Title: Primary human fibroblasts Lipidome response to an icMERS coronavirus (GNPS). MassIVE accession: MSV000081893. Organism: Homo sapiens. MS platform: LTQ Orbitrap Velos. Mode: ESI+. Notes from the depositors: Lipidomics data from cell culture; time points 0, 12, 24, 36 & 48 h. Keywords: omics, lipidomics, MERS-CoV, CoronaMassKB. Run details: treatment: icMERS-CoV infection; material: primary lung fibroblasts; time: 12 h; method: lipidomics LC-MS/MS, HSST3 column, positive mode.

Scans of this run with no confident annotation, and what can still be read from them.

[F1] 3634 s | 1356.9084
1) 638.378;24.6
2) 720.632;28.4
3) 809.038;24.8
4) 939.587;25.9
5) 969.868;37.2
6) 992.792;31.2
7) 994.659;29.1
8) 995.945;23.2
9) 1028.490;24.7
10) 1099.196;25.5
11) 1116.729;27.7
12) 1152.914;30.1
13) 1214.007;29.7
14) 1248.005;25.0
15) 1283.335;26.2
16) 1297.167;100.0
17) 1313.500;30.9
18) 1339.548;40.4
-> Tentative composition C68H130N3O23+. This ion alone may not settle the call.

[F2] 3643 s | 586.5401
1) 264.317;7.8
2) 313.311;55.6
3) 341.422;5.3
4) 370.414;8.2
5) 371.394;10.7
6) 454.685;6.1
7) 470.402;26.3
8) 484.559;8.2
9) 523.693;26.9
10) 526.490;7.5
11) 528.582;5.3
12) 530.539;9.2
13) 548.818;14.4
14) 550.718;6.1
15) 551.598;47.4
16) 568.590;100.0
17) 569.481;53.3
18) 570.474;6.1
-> Tentative composition C35H72NO5+. A better scan would help confirm this.

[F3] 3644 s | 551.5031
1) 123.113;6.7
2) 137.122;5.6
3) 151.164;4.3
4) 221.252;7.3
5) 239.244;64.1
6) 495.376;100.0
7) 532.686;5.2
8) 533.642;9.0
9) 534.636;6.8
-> The ion is C35H67O4+. A better scan would help confirm this.

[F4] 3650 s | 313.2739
1) 95.086;18.3 (C7H11+)
2) 97.101;5.9 (C7H13+)
3) 103.076;2.5 (C5H11O2+)
4) 109.101;13.4 (C8H13+)
5) 111.117;2.3 (C8H15+)
6) 117.091;1.2 (C6H13O2+)
7) 123.117;6.7 (C9H15+)
8) 131.107;0.8 (C7H15O2+)
9) 137.133;2.7 (C10H17+)
10) 151.148;1.3 (C11H19+)
11) 165.164;0.8 (C12H21+)
12) 187.169;0.9 (C11H23O2+)
13) 221.226;0.8 (C16H29+ loss of C3H8O3)
14) 239.237;4.9 (C16H31O+ loss of C3H6O2)
15) 257.248;15.4 (C16H33O2+ loss of C3H4O)
16) 313.274;100.0 (C19H37O3+ precursor)
-> Probably MG 16:0, C19H38O4, as [M+H-H2O]+.

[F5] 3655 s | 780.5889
1) 361.334;4.9 (C21H45O4+)
2) 389.366;37.2
3) 392.332;100.0
4) 420.361;24.8
5) 639.702;5.8
6) 762.716;18.3
-> A weak lead: PE O-40:5, C45H82NO7P, [M+H]+.

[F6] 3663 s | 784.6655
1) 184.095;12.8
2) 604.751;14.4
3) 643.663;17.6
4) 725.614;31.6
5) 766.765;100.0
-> Tentative composition C46H90NO8+. A better scan would help confirm this. Some main peaks are unassigned, so the spectrum may be mixed.

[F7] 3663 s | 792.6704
1) 252.269;12.4 (C17H34N+)
2) 264.269;100.0 (C18H34N+)
3) 282.280;12.3 (C18H36NO+)
4) 614.625;4.3 (C42H80NO+)
-> A weak lead: HexCer 42:2;O2, C48H91NO8, [M+H-H2O]+.

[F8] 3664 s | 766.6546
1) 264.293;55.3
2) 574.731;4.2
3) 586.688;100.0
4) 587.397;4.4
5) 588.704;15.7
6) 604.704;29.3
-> The ion is C46H88NO7+. A better scan would help confirm this. Some main peaks are unassigned, so the spectrum may be mixed.

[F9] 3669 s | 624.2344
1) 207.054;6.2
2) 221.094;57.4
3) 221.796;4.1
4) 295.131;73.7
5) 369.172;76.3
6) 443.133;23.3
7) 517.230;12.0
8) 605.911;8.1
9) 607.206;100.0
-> Reads as siloxane background ion. A better scan would help confirm this.

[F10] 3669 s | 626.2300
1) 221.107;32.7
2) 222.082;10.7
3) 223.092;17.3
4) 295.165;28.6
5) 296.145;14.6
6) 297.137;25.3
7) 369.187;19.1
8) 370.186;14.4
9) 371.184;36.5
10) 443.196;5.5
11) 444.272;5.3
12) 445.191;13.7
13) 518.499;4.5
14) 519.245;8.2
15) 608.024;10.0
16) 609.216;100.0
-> Reads as siloxane background ion. A better scan would help confirm this.

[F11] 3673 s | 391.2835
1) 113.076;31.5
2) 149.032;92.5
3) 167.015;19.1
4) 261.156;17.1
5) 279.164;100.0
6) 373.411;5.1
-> Tentative composition C24H39O4+. A better scan would help confirm this. Some main peaks are unassigned, so the spectrum may be mixed.

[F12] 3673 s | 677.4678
1) 439.204;12.1 (C26H32O4P+)
2) 509.282;19.1 (C31H42O4P+)
3) 565.345;100.0 (C35H50O4P+)
4) 621.407;25.1 (C39H58O4P+ loss of C4H8)
-> Tentative composition C43H66O4P+.

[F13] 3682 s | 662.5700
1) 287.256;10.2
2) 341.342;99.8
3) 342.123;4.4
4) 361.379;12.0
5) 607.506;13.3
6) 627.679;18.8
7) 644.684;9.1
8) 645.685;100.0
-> The ion is C41H76NO5+. A better scan would help confirm this. Some main peaks are unassigned, so the spectrum may be mixed.

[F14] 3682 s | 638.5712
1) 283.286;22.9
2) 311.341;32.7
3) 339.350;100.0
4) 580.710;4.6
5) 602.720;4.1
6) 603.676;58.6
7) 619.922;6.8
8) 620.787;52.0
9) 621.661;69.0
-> The ion is C39H76NO5+. A better scan would help confirm this.

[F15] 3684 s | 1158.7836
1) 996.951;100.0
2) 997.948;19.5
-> Tentative composition C60H113NNaO18+. A better scan would help confirm this.

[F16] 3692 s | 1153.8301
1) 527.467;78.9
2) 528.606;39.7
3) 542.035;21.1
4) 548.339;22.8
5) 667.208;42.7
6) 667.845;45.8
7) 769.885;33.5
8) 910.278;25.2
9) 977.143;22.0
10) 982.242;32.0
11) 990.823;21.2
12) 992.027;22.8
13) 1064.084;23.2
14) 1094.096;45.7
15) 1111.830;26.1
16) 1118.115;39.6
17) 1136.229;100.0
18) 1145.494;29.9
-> Tentative composition C60H117N2O18+. This ion alone may not settle the call. Some main peaks are unassigned, so the spectrum may be mixed.

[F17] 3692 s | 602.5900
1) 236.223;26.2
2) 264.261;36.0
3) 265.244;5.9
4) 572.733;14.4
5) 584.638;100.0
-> The ion is C40H76NO2+. A better scan would help confirm this. Some main peaks are unassigned, so the spectrum may be mixed.

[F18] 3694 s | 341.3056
1) 95.086;17.1 (C7H11+)
2) 97.101;8.0 (C7H13+)
3) 103.076;2.3 (C5H11O2+)
4) 109.101;11.2 (C8H13+)
5) 111.117;3.8 (C8H15+)
6) 117.091;0.8 (C6H13O2+)
7) 121.101;0.8 (C9H13+)
8) 123.117;5.8 (C9H15+)
9) 135.117;0.8 (C10H15+)
10) 137.133;2.2 (C10H17+)
11) 149.133;0.8 (C11H17+)
12) 249.257;0.8 (C18H33+ loss of C3H8O3)
13) 267.268;2.3 (C18H35O+ loss of C3H6O2)
14) 285.279;6.8 (C18H37O2+ loss of C3H4O)
15) 324.987;1.7
16) 341.305;100.0 (C21H41O3+ precursor)
-> Likely formula C21H40O3 ([M+H]+, ion C21H41O3+).

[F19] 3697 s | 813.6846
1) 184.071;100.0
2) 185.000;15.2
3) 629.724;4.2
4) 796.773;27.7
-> Tentative composition C47H94N2O6P+. This ion alone may not settle the call.

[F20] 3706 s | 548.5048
1) 419.404;5.3
2) 475.415;100.0 (C31H55O3+ loss of C4H11N)
3) 529.607;5.7
4) 530.747;25.1
5) 531.547;19.0
-> Tentative composition C35H66NO3+. A better scan would help confirm this.

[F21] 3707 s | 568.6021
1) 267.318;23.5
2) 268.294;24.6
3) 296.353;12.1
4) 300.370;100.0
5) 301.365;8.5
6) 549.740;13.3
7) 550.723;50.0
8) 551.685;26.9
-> Tentative composition C37H78NO2+. A better scan would help confirm this.

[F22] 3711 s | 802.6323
1) 184.059;100.0 (C8H10NO4+)
2) 185.076;4.0
3) 660.697;6.4
4) 661.720;58.2
5) 678.751;9.4
6) 759.659;25.6
7) 784.782;13.4
-> Tentative composition C45H89NO8P+. A better scan would help confirm this.

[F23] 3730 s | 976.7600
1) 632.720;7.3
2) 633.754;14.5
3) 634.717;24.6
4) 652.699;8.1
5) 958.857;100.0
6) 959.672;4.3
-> Tentative composition C54H104NO13+. The selected precursor is its M+2 isotope peak.

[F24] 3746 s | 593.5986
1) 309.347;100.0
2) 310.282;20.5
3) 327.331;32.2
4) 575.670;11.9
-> The ion is C38H77N2O2+. A better scan would help confirm this. Some main peaks are unassigned, so the spectrum may be mixed.

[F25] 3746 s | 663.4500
1) 439.204;5.0 (C26H32O4P+)
2) 495.266;75.2 (C30H40O4P+)
3) 551.329;100.0 (C34H48O4P+)
4) 607.392;54.0 (C38H56O4P+ loss of C4H8)
5) 663.456;12.1 (C42H64O4P+ precursor)
-> Likely Tris(2,4-di-tert-butylphenyl)phosphate, CC(C)(C)c1ccc(OP(=O)(Oc2ccc(C(C)(C)C)cc2C(C)(C)C)Oc2ccc(C(C)(C)C)cc2C(C)(C)C)c(C(C)(C)C)c1 (C42H63O4P, [M+H]+). A better scan would help confirm this.
Structure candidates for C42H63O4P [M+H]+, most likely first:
  Tris(2,4-di-tert-butylphenyl)phosphate, CC(C)(C)c1ccc(OP(=O)(Oc2ccc(C(C)(C)C)cc2C(C)(C)C)Oc2ccc(C(C)(C)C)cc2C(C)(C)C)c(C(C)(C)C)c1 72%
  tris(3,5-ditert-butylphenyl) phosphate, CC(C)(C)c1cc(OP(=O)(Oc2cc(C(C)(C)C)cc(C(C)(C)C)c2)Oc2cc(C(C)(C)C)cc(C(C)(C)C)c2)cc(C(C)(C)C)c1 4%
  other 24%
